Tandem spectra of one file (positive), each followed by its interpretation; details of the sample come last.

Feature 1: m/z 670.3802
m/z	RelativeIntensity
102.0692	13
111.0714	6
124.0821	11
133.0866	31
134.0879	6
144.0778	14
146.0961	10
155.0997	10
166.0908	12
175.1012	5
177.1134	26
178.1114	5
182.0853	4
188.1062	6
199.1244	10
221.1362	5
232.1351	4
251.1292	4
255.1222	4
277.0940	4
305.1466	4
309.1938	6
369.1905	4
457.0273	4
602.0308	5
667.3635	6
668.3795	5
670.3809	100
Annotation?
Fragments with one fitting formula: 146.0961 C10H12N+. Observed at 176 s.

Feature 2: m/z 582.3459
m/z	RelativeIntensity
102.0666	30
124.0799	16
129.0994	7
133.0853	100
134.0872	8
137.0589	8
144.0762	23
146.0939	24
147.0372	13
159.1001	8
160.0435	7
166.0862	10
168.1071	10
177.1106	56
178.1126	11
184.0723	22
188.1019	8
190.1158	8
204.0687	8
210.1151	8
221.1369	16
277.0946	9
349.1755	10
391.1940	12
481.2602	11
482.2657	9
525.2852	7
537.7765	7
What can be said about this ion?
Fragments with one fitting formula: 166.0862 C9H12NO2+. Observed at 188 s.

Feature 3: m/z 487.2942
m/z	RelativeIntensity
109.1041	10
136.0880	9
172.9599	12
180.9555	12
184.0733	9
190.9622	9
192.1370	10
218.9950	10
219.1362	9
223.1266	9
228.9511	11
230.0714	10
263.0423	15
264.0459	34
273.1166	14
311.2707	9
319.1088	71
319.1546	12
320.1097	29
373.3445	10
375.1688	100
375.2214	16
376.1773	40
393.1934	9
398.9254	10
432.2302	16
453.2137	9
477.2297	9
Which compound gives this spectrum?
Best ion formula, uncertain: C29H44O4P+. Observed at 465 s.
Structure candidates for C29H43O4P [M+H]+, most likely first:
CC(C)(C)c1cc2c(c(C(C)(C)C)c1)OP(=O)(O)Oc1c(cc(C(C)(C)C)cc1C(C)(C)C)C2, p=0.39
other, p=0.61

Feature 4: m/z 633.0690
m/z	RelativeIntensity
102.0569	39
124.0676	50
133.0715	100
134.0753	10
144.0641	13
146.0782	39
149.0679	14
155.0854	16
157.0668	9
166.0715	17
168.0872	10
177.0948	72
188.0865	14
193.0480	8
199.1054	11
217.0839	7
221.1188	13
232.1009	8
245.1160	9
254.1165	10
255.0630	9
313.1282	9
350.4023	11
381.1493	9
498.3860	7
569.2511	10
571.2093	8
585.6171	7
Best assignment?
Fragments with one fitting formula: 155.0854 C12H11+, 144.0641 C6H10NO3+. Observed at 191 s.

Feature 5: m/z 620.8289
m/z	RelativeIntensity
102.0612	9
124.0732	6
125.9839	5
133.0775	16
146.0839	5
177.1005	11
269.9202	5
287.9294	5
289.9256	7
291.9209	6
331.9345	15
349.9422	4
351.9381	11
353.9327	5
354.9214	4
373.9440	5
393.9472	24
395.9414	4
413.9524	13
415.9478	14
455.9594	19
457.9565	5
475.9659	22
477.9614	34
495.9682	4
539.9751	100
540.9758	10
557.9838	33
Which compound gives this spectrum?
Reads as inorganic or metal-containing ion. Observed at 190 s.

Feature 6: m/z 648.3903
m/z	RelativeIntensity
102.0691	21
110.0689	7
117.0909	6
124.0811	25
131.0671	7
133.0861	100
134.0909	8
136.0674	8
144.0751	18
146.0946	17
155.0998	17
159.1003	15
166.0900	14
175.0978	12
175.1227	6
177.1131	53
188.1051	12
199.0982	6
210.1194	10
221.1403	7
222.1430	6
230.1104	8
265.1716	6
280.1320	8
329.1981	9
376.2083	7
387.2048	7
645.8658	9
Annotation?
Fragments with one fitting formula: 144.0751 C5H10N3O2+, 133.0861 C6H13O3+, 117.0909 C6H13O2+. Often a marker: 133.0861 (polyethylene glycol unit); isomers are possible. Observed at 175 s.

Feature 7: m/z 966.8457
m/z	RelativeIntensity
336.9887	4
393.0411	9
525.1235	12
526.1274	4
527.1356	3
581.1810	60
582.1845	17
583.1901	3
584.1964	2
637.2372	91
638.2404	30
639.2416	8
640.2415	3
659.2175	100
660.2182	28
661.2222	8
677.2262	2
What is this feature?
Best ion formula, uncertain: C62H112NO6+. Some main peaks are unassigned, so the spectrum may be mixed. Observed at 583 s.

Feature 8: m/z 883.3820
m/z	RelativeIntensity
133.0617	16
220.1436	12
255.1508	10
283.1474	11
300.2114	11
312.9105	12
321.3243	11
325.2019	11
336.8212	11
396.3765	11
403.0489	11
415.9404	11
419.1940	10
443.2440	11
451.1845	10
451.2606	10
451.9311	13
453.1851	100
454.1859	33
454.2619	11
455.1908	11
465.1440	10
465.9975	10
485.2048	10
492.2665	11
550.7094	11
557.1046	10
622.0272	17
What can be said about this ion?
Best ion formula, uncertain: C48H49F2N10O5+. Observed at 285 s.

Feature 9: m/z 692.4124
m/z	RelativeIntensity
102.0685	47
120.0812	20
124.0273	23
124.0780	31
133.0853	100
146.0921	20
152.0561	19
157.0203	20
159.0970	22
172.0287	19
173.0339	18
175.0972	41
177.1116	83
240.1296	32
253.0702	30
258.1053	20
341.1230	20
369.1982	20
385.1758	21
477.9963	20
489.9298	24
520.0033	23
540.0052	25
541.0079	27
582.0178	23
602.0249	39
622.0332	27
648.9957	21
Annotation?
Best ion formula, uncertain: C42H54N5O4+. A better scan would help confirm this. Observed at 177 s.

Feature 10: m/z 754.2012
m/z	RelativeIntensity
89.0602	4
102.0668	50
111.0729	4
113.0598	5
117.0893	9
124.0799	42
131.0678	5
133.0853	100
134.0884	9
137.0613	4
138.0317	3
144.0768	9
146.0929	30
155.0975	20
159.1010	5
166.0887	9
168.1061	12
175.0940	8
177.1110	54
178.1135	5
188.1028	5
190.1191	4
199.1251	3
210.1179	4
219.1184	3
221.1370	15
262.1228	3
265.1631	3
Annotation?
Fragments with one fitting formula: 159.1010 C8H15O3+, 113.0598 C6H9O2+. Observed at 196 s.

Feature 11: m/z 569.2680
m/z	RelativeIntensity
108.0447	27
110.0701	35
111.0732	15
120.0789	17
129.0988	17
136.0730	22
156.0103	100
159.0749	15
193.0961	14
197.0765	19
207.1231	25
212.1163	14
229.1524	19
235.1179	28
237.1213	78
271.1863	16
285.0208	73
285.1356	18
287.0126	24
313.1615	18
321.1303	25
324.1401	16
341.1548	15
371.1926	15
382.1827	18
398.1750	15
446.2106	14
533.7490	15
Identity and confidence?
Fragments with one fitting formula: 159.0749 C6H11N2O3+, 110.0701 C5H8N3+, 108.0447 C6H6NO+. Often a marker: 110.0701 (histidine immonium); isomers are possible. Observed at 167 s.

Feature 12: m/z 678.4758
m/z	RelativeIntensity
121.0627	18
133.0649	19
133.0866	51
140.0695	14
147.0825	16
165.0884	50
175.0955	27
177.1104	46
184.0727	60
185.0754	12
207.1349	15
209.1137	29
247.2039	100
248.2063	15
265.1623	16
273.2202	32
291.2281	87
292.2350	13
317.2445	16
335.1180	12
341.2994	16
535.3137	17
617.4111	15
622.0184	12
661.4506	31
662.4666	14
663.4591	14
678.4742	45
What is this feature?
Precursor loses NH3 to 661.4506. Observed at 405 s.

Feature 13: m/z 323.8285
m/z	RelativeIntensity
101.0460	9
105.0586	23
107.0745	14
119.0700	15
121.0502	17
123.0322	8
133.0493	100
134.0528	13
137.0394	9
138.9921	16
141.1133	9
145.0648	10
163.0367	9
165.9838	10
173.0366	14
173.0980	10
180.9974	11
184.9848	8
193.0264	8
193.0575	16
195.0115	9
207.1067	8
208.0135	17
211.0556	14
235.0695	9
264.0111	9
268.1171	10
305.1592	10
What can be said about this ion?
Fragments with one fitting formula: 119.0700 C5H11O3+. Observed at 206 s.

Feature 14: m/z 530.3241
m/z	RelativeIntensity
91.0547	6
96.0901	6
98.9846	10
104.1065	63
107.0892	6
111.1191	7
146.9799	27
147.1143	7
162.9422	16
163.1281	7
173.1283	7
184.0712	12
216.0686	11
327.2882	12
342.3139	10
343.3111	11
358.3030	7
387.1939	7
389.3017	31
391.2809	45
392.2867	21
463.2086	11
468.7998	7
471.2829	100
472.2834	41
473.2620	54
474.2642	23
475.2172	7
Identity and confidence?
Best ion formula, uncertain: C27H49NO7P+. A better scan would help confirm this. Observed at 382 s.

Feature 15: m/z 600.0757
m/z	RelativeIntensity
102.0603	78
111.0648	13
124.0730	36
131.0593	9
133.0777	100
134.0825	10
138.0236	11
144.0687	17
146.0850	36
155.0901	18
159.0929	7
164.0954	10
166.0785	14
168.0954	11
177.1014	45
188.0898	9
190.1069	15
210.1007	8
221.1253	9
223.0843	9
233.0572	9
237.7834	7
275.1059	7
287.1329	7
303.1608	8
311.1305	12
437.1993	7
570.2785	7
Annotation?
Fragments with one fitting formula: 131.0593 C8H7N2+. Observed at 190 s.

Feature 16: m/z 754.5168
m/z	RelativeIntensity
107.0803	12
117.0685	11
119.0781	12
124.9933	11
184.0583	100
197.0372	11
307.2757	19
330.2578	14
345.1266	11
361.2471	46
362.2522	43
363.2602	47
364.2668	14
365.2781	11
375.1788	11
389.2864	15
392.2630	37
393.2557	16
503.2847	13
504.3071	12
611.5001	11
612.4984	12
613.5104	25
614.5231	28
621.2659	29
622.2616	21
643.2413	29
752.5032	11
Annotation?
Fragments with one fitting formula: 117.0685 C9H9+, 107.0803 C3H11N2O2+. Observed at 571 s.

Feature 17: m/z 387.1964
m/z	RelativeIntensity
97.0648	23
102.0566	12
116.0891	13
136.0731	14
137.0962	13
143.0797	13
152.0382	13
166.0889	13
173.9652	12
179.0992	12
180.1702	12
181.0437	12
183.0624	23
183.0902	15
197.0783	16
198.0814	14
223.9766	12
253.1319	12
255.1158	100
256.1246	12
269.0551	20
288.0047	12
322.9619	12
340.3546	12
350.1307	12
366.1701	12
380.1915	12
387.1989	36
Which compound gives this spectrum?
Fragments with one fitting formula: 137.0962 C9H13O+, 97.0648 C6H9O+. Observed at 161 s.

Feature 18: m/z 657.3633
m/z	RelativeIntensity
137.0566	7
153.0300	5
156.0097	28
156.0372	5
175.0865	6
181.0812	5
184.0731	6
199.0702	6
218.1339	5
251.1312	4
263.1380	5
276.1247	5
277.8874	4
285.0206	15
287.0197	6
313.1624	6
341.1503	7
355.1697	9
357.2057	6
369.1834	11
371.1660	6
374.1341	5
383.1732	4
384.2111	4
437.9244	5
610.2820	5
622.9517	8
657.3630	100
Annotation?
Best ion formula, uncertain: C28H58NaO15+. Another ion of the same compound would help confirm this. Observed at 161 s.

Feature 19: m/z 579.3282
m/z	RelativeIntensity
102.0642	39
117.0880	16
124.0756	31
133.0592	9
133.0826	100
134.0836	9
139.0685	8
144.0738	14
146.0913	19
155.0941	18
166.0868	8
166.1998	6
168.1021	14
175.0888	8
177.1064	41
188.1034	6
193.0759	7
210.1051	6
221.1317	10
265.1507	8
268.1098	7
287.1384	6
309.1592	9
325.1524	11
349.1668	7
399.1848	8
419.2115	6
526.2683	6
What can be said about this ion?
Fragments with one fitting formula: 146.0913 C5H12N3O2+, 124.0756 C7H10NO+. Observed at 182 s.

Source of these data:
Source: Homo sapiens
Instrument: maXis
Preparation in this study: 2013 protocol into aqueous and organic fractions; UPLC-QTOF MS on a maXis instrument.
Method: organic extract, maXis
Material: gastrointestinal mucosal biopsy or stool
Study: Human dataset
Keywords: Human, Gastrointestinal tract
Repository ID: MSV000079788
